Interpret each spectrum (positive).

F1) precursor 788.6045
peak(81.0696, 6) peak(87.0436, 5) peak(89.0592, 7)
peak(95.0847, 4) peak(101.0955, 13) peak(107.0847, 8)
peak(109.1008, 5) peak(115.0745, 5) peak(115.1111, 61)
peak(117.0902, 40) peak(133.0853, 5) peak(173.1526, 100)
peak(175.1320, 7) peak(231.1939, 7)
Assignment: Ion C40H86NO13+, likely [M+NH4]+ of C40H82O13; structure open. Class: Organooxygen compounds. Confidence 0.84. Observed at 11.1 min.
Peak assignments: 81.0696 C6H9+; 87.0436 C4H7O2+; 89.0592 C4H9O2+; 95.0847 C7H11+; 101.0955 C6H13O+; 107.0847 C8H11+; 109.1008 C8H13+; 115.0745 C6H11O2+; 115.1111 C7H15O+; 117.0902 C6H13O2+; 133.0853 C6H13O3+; 173.1526 C10H21O2+; 175.1320 C9H19O3+; 231.1939 C13H27O3+
Ranked candidates for C40H82O13 [M+NH4]+: CCCCOCC(C)OCC(C)OCC(C)OCC(C)OCC(C)OCC(C)OCC(C)OCC(C)OCC(C)OCC(C)OCC(C)OCC(C)O, p=49%; CCCCOC(C)COC(C)COC(C)COC(C)COC(C)COC(C)COC(C)COC(C)COC(C)COC(C)COC(C)COC(C)CO, p=15%; not listed, p=36%

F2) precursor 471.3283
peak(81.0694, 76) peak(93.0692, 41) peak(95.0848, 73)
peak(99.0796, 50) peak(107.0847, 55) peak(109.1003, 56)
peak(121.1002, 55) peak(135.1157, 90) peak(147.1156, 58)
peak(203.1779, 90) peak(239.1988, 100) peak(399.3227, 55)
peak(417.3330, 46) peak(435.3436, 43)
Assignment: Tentatively CC(C)(C)CC(C)(C)c1ccc(OCCOCCOCCOCCOCCOCCO)cc1 (C26H46O7, [M+H]+). Class: Benzene and substituted derivatives. This scan alone may not settle the call. Confidence 0.65. Observed at 10.3 min.
Peak assignments: 81.0694 C6H9+; 93.0692 C7H9+; 95.0848 C7H11+; 99.0796 C6H11O+; 107.0847 C8H11+; 109.1003 C8H13+; 121.1002 C9H13+; 135.1157 C10H15+; 147.1156 C11H15+; 203.1779 C15H23+; 239.1988 C15H27O2+
Ranked candidates for C26H46O7 [M+H]+: CC(C)(C)CC(C)(C)c1ccc(OCCOCCOCCOCCOCCOCCO)cc1, p=65%; not listed, p=35%

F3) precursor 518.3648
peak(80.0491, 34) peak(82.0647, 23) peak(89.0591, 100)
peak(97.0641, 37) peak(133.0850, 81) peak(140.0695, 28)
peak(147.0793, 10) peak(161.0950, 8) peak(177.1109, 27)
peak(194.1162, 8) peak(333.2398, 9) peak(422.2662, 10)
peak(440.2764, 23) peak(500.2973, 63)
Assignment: Best ion formula, uncertain: C27H52NO8+. Confidence 0.56. Observed at 8.0 min.
Peak assignments: 80.0491 C5H6N+; 82.0647 C5H8N+; 97.0641 C6H9O+; 140.0695 C7H10NO2+; 147.0793 C10H11O+; 161.0950 C11H13O+; 194.1162 C11H16NO2+

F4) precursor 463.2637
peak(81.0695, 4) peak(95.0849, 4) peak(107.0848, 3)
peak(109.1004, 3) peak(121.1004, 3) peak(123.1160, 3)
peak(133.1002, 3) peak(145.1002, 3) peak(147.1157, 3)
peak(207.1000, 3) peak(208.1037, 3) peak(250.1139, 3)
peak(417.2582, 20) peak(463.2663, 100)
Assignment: Best ion formula, uncertain: C24H40NaO7+. Confidence 0.57. Observed at 9.9 min.
Peak assignments: 81.0695 C6H9+; 95.0849 C7H11+; 107.0848 C8H11+; 109.1004 C8H13+; 121.1004 C9H13+; 123.1160 C9H15+; 133.1002 C10H13+; 145.1002 C11H13+; 147.1157 C11H15+; 207.1000 C12H15O3+; 417.2582 C23H38NaO5+ (CH2O2 lost); 463.2663 precursor

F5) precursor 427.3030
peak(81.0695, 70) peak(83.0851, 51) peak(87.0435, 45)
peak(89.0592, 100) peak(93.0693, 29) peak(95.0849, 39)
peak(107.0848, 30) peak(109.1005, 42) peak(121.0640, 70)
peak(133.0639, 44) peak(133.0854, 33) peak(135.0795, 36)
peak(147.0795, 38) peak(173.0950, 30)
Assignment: Ion C24H43O6+, likely [M+H]+ of C24H42O6; structure open. Confidence 0.80. Observed at 9.6 min.
Peak assignments: 81.0695 C6H9+; 83.0851 C6H11+; 87.0435 C4H7O2+; 93.0693 C7H9+; 95.0849 C7H11+; 107.0848 C8H11+; 109.1005 C8H13+; 121.0640 C8H9O+; 133.0639 C9H9O+; 135.0795 C9H11O+; 147.0795 C10H11O+; 173.0950 C12H13O+

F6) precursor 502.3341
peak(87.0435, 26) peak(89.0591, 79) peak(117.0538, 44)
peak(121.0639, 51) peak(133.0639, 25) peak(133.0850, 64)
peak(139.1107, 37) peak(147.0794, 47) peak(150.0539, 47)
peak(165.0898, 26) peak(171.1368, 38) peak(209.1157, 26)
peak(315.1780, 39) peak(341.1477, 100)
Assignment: The ion is C26H48NO8+. This scan alone may not settle the call. Confidence 0.95. Observed at 9.7 min.
Peak assignments: 87.0435 C4H7O2+; 89.0591 C4H9O2+; 117.0538 C5H9O3+; 121.0639 C8H9O+; 133.0639 C9H9O+; 133.0850 C6H13O3+; 139.1107 C9H15O+; 147.0794 C10H11O+; 150.0539 C8H8NO2+; 165.0898 C10H13O2+; 171.1368 C10H19O2+; 209.1157 C12H17O3+; 315.1780 C16H27O6+

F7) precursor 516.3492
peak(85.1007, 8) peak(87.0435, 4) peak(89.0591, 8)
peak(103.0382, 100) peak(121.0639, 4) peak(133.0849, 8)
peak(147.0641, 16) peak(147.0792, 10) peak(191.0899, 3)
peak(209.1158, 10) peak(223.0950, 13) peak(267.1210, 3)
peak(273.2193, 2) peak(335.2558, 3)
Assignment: Ion C27H50NO8+, likely [M+NH4]+ of C27H46O8; structure open. This scan alone may not settle the call. Confidence 0.86. Observed at 10.2 min.
Peak assignments: 85.1007 C6H13+; 103.0382 C4H7O3+; 121.0639 C8H9O+; 147.0641 C6H11O4+; 147.0792 C10H11O+; 209.1158 C12H17O3+; 223.0950 C12H15O4+
Ranked candidates for C27H46O8 [M+NH4]+: CCCCCCCCCc1ccc(OCCOCCOCCOCCOCCOCC(=O)O)cc1, p=26%; CCCCCCC(C)(C)c1ccc(OCCOCCOCCOCCOCCOCC(=O)O)cc1 (in silico), p=5%; CCC(C)CCC(CC)c1ccc(OCCOCCOCCOCCOCCOCC(=O)O)cc1, p=3%; not listed, p=66%

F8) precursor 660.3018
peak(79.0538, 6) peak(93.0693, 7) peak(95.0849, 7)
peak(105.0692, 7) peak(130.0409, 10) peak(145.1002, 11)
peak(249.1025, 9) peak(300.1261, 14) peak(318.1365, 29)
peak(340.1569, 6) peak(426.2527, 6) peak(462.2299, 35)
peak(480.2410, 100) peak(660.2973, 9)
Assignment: Neutral losses: C6H12O6 to 480.2410. Low-mass fragments fit 145.1002 C11H13+, 105.0692 C8H9+, 95.0849 C7H11+, 93.0693 C7H9+, 79.0538 C6H7+. Tentative formulas, best first: C31H52NO10P2+ 0.17. Observed at 7.7 min.

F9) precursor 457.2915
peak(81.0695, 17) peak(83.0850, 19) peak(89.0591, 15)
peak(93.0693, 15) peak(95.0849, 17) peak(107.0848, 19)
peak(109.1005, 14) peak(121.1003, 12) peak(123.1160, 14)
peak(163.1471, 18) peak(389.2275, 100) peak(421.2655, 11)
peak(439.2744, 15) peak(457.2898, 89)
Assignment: Best ion formula, uncertain: C28H41O5+. This scan alone may not settle the call. Confidence 0.72. Observed at 11.2 min.
Peak assignments: 81.0695 C6H9+; 83.0850 C6H11+; 93.0693 C7H9+; 95.0849 C7H11+; 107.0848 C8H11+; 109.1005 C8H13+; 121.1003 C9H13+; 123.1160 C9H15+; 163.1471 C12H19+; 457.2898 precursor

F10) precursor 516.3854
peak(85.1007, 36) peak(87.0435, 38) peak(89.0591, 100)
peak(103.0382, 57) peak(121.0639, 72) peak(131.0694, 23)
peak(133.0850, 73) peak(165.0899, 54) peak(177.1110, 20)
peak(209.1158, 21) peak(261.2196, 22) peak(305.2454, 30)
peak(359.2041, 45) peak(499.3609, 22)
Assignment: [M+NH4]+ of C28H50O7; a weak lead is CCCCCCCCCCc1ccc(OCCOCCOCCOCCOCCOCCO)cc1 or something close to it. Confidence 0.52. Observed at 10.7 min.
Peak assignments: 85.1007 C6H13+; 87.0435 C4H7O2+; 103.0382 C4H7O3+; 121.0639 C8H9O+; 131.0694 C6H11O3+; 165.0899 C10H13O2+; 209.1158 C12H17O3+; 261.2196 C18H29O+; 359.2041 C18H31O7+; 499.3609 C28H51O7+ (NH3 lost)
Ranked candidates for C28H50O7 [M+NH4]+: CCCCCCCCCCc1ccc(OCCOCCOCCOCCOCCOCCO)cc1, p=30%; CCCCCCCC(C)(C)c1ccc(OCCOCCOCCOCCOCCOCCO)cc1 (in silico), p=3%; not listed, p=67%

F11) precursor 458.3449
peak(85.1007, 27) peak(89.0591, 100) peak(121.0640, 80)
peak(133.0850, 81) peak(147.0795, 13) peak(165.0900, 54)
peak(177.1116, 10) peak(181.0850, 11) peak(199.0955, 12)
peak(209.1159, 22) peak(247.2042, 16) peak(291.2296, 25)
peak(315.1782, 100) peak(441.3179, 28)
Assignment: [M+NH4]+ of C25H44O6; a weak lead is CCCCCCCCCc1ccc(OCCOCCOCCOCCOCCO)cc1 or something close to it. Class: Benzene and substituted derivatives. Confidence 0.51. Observed at 11.5 min.
Peak assignments: 85.1007 C6H13+; 121.0640 C8H9O+; 147.0795 C10H11O+; 165.0900 C10H13O2+; 181.0850 C10H13O3+; 199.0955 C10H15O4+; 209.1159 C12H17O3+; 247.2042 C17H27O+; 315.1782 C16H27O6+; 441.3179 C25H45O6+ (NH3 lost)
Ranked candidates for C25H44O6 [M+NH4]+: CCCCCCC(C)(C)c1ccc(OCCOCCOCCOCCOCCO)cc1, p=28%; CCCCCCCCCc1ccc(OCCOCCOCCOCCOCCO)cc1, p=14%; not listed, p=58%

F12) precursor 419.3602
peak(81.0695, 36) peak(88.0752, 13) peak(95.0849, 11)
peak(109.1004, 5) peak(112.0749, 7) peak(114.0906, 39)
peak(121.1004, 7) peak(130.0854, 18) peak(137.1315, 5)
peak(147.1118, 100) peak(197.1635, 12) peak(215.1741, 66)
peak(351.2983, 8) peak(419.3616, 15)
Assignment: Ion C26H47N2O2+, likely [M+H]+ of C26H46N2O2; structure open. Confidence 0.85. Observed at 8.4 min.
Peak assignments: 81.0695 C6H9+; 88.0752 C4H10NO+; 95.0849 C7H11+; 109.1004 C8H13+; 112.0749 C6H10NO+; 114.0906 C6H12NO+; 121.1004 C9H13+; 130.0854 C6H12NO2+; 137.1315 C10H17+; 147.1118 C6H15N2O2+; 197.1635 C11H21N2O+; 215.1741 C11H23N2O2+; 351.2983 C21H39N2O2+ (C5H8 lost); 419.3616 precursor

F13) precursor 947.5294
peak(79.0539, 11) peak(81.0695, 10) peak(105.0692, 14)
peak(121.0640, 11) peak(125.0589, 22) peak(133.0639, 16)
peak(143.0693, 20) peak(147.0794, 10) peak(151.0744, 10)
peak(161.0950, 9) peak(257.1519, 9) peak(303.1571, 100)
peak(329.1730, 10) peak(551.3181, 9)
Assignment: Low-mass fragments fit 143.0693 C7H11O3+, 125.0589 C7H9O2+, 121.0640 C8H9O+, 105.0692 C8H9+, 81.0695 C6H9+, 79.0539 C6H7+. Observed at 9.9 min.

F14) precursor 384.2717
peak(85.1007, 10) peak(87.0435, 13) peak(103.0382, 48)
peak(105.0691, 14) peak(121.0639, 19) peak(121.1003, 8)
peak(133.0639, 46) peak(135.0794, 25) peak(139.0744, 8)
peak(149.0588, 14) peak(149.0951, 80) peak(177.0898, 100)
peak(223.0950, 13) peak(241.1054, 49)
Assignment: Ion C21H38NO5+, likely [M+NH4]+ of C21H34O5; structure open. Confidence 0.90. Observed at 10.5 min.
Peak assignments: 85.1007 C6H13+; 87.0435 C4H7O2+; 103.0382 C4H7O3+; 105.0691 C8H9+; 121.0639 C8H9O+; 121.1003 C9H13+; 133.0639 C9H9O+; 135.0794 C9H11O+; 139.0744 C8H11O2+; 149.0588 C9H9O2+; 149.0951 C10H13O+; 177.0898 C11H13O2+; 241.1054 C12H17O5+

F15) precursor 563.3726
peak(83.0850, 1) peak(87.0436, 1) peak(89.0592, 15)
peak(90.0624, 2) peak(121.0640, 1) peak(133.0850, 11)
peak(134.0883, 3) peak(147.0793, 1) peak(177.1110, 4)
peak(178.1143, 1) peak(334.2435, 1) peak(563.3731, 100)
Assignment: Tentatively PPG (9), CC(O)COC(C)COC(C)COC(C)COC(C)COC(C)COC(C)COC(C)COC(C)CO (C27H56O10, [M+Na]+). Another ion of the same compound would help confirm this. Confidence 0.63. Observed at 8.1 min.
Peak assignments: 87.0436 C4H7O2+; 89.0592 C4H9O2+; 133.0850 C6H13O3+; 147.0793 C10H11O+; 177.1110 C8H17O4+; 563.3731 precursor

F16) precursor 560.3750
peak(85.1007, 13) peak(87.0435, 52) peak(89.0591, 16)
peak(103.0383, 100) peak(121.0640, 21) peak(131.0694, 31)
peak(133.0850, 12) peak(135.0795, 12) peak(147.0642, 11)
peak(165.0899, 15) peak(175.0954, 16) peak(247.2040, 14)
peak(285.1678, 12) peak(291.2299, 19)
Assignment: [M+NH4]+ of C29H50O9; a weak lead is CCCCCCCCCc1ccc(OCCOCCOCCOCCOCCOCCOCC(=O)O)cc1 or something close to it. Confidence 0.52. Observed at 10.5 min.
Peak assignments: 85.1007 C6H13+; 87.0435 C4H7O2+; 89.0591 C4H9O2+; 103.0383 C4H7O3+; 121.0640 C8H9O+; 131.0694 C6H11O3+; 133.0850 C6H13O3+; 135.0795 C9H11O+; 147.0642 C6H11O4+; 165.0899 C10H13O2+; 175.0954 C8H15O4+; 247.2040 C17H27O+; 285.1678 C15H25O5+; 291.2299 C19H31O2+
Ranked candidates for C29H50O9 [M+NH4]+: CCCCCCCCCc1ccc(OCCOCCOCCOCCOCCOCCOCC(=O)O)cc1, p=36%; CCC(C)CCC(CC)c1ccc(OCCOCCOCCOCCOCCOCCOCC(=O)O)cc1, p=8%; not listed, p=56%

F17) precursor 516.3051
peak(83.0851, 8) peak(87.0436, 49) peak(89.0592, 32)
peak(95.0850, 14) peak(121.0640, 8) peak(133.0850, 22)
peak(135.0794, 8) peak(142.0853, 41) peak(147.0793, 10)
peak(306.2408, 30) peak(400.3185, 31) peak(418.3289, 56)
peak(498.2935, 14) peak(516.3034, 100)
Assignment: Best ion formula, uncertain: C26H47NO7P+. Confidence 0.57. Observed at 10.0 min.
Peak assignments: 83.0851 C6H11+; 87.0436 C4H7O2+; 95.0850 C7H11+; 121.0640 C8H9O+; 135.0794 C9H11O+; 142.0853 C7H12NO2+; 147.0793 C10H11O+; 306.2408 C19H32NO2+; 418.3289 C26H44NO3+ (H3PO4 lost); 498.2935 C26H45NO6P+ (H2O lost); 516.3034 precursor

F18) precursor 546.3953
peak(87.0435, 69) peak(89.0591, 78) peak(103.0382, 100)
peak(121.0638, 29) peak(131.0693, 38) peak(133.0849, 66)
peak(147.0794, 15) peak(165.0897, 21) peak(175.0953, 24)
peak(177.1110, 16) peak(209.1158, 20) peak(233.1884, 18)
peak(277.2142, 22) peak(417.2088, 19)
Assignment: [M+NH4]+ of C29H52O8; a weak lead is CCCCCCCCCc1ccc(OCCOCCOCCOCCOCCOCCOCCO)cc1 or something close to it. Confidence 0.51. Observed at 10.3 min.
Peak assignments: 87.0435 C4H7O2+; 103.0382 C4H7O3+; 121.0638 C8H9O+; 131.0693 C6H11O3+; 147.0794 C10H11O+; 165.0897 C10H13O2+; 175.0953 C8H15O4+; 209.1158 C12H17O3+; 233.1884 C16H25O+; 277.2142 C18H29O2+
Ranked candidates for C29H52O8 [M+NH4]+: CCCCCCC(C)(C)c1ccc(OCCOCCOCCOCCOCCOCCOCCO)cc1, p=18%; CCCCCCCCCc1ccc(OCCOCCOCCOCCOCCOCCOCCO)cc1, p=17%; not listed, p=65%

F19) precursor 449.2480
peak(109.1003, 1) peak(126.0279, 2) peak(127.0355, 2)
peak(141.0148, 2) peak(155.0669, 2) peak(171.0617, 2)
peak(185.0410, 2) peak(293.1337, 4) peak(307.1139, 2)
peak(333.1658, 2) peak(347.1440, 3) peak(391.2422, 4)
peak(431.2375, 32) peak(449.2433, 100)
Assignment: Neutral losses: H2O to 431.2375. Tentative formulas, best first: C23H38NaO7+ 0.90. The first would be C23H38O7 as [M+Na]+. If C23H38NaO7+: main product ions: 431.2375 C23H36NaO6+, 391.2422 C21H36NaO5+, 347.1440 C17H24NaO6+, 333.1658 C17H26NaO5+, 307.1139 C14H20NaO6+, 293.1337 C14H22NaO5+, 185.0410 C6H10NaO5+, 171.0617 C6H12NaO4+, 155.0669 C6H12NaO3+, 141.0148 C4H6NaO4+, 127.0355 C4H8NaO3+, 109.1003 C8H13+. Observed at 9.4 min.

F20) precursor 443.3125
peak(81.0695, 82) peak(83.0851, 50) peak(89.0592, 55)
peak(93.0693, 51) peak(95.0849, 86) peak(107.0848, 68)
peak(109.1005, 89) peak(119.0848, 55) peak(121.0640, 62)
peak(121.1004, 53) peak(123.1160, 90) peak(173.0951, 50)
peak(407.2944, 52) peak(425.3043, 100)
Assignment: The ion is C28H43O4+. Confidence 1.00. Observed at 8.2 min.
Peak assignments: 81.0695 C6H9+; 83.0851 C6H11+; 93.0693 C7H9+; 95.0849 C7H11+; 107.0848 C8H11+; 109.1005 C8H13+; 119.0848 C9H11+; 121.0640 C8H9O+; 121.1004 C9H13+; 123.1160 C9H15+; 173.0951 C12H13O+

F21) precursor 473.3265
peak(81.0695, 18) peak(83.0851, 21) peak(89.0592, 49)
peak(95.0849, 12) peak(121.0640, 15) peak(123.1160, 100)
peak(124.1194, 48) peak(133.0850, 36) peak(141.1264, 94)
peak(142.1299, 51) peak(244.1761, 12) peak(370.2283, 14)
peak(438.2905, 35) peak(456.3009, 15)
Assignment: Ion C25H46NO7+, likely [M+NH4]+ of C25H42O7; structure open. The selected precursor is its M+1 isotope peak. Confidence 0.90. Observed at 9.1 min.

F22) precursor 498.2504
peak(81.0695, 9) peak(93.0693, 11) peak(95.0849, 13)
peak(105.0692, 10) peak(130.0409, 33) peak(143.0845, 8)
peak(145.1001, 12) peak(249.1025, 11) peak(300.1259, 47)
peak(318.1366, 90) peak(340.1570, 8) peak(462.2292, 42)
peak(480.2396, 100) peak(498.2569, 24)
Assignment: Neutral losses: H2O to 480.2396, 2 H2O to 462.2292. Low-mass fragments fit 145.1001 C11H13+, 143.0845 C11H11+, 105.0692 C8H9+, 95.0849 C7H11+, 93.0693 C7H9+, 81.0695 C6H9+. Observed at 9.9 min.

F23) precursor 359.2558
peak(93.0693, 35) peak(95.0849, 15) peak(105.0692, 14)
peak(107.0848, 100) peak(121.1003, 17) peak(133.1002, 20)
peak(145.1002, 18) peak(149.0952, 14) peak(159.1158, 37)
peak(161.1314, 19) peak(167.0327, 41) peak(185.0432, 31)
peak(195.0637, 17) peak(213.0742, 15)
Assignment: Ion C23H35O3+, likely [M+H]+ of C23H34O3; structure open. Confidence 0.86. Observed at 10.0 min.
Peak assignments: 93.0693 C7H9+; 95.0849 C7H11+; 105.0692 C8H9+; 107.0848 C8H11+; 121.1003 C9H13+; 133.1002 C10H13+; 145.1002 C11H13+; 149.0952 C10H13O+; 159.1158 C12H15+; 161.1314 C12H17+

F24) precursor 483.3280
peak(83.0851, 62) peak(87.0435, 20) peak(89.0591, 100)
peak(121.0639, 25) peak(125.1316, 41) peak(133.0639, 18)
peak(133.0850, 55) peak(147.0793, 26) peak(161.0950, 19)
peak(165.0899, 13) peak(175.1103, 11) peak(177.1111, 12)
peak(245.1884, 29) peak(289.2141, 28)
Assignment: Tentative formulas, best first: C27H47O7+ 0.87. The first would be C27H46O7 as [M+H]+. If C27H47O7+: peaks explained: 289.2141 C19H29O2+, 245.1884 C17H25O+, 175.1103 C12H15O+, 165.0899 C10H13O2+, 161.0950 C11H13O+, 147.0793 C10H11O+, 133.0639 C9H9O+, 125.1316 C9H17+, 121.0639 C8H9O+, 87.0435 C4H7O2+, 83.0851 C6H11+. Observed at 10.4 min.

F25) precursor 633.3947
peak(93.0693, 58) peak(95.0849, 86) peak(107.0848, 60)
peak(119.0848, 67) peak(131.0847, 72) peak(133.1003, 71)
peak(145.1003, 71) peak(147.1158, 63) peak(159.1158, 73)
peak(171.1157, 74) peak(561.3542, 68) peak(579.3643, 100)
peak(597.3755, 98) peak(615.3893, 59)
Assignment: Ion C36H57O9+, likely [M+H]+ of C36H56O9; structure open. Confidence 0.77. Observed at 9.7 min.
Peak assignments: 93.0693 C7H9+; 95.0849 C7H11+; 107.0848 C8H11+; 119.0848 C9H11+; 131.0847 C10H11+; 133.1003 C10H13+; 145.1003 C11H13+; 147.1158 C11H15+; 159.1158 C12H15+; 171.1157 C13H15+; 561.3542 C36H49O5+ (H8O4 lost); 579.3643 C36H51O6+ (3 H2O lost); 597.3755 C36H53O7+ (2 H2O lost)

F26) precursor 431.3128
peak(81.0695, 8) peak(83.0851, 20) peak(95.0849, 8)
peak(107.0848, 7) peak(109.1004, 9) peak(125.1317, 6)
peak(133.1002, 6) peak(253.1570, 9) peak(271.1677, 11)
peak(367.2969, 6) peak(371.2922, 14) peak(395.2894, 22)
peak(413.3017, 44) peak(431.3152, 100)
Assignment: Ion C27H43O4+, likely [M+H]+ of C27H42O4; structure open. Confidence 0.83. Observed at 10.8 min.
Peak assignments: 81.0695 C6H9+; 83.0851 C6H11+; 95.0849 C7H11+; 107.0848 C8H11+; 109.1004 C8H13+; 125.1317 C9H17+; 133.1002 C10H13+; 271.1677 C18H23O2+; 367.2969 C26H39O+ (CH2O2 + H2O lost); 371.2922 C25H39O2+ (C2H4O2 lost); 413.3017 C27H41O3+ (H2O lost); 431.3152 precursor

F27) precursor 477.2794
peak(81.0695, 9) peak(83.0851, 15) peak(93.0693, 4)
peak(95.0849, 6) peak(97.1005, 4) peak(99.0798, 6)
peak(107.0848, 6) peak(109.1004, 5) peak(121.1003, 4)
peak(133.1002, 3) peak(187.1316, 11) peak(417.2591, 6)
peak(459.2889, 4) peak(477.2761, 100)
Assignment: Neutral losses: C2H4O2 to 417.2591. Low-mass fragments fit 133.1002 C10H13+, 121.1003 C9H13+, 109.1004 C8H13+, 107.0848 C8H11+, 99.0798 C6H11O+, 97.1005 C7H13+, 95.0849 C7H11+, 93.0693 C7H9+, 83.0851 C6H11+, 81.0695 C6H9+. Tentative formulas, best first: C25H42NaO7+ 0.24. Observed at 9.9 min.

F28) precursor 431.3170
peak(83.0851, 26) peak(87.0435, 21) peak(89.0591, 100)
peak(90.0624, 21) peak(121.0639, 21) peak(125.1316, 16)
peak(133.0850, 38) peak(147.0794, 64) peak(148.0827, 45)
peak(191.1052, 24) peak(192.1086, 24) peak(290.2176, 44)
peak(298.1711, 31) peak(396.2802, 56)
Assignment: Ion C23H44NO6+, likely [M+NH4]+ of C23H40O6; structure open. The selected precursor is its M+1 isotope peak. Confidence 0.92. Observed at 8.2 min.

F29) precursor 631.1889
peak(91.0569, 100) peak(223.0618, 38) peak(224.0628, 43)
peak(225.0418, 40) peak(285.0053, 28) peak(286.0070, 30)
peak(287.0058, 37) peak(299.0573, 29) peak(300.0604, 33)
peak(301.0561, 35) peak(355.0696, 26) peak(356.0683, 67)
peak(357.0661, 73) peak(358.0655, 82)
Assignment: Unassigned. Observed at 11.5 min.

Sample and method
Source given for the study: environmental samples
Mass spectrometer: Q Exactive
Bloom: 3
Setting: BEAST 2018 mesocosm experiment
Material: sea spray aerosol
Study: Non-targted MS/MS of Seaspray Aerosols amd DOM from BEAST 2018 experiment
Tags: DOM, Seaspray, Aerosol
Accession: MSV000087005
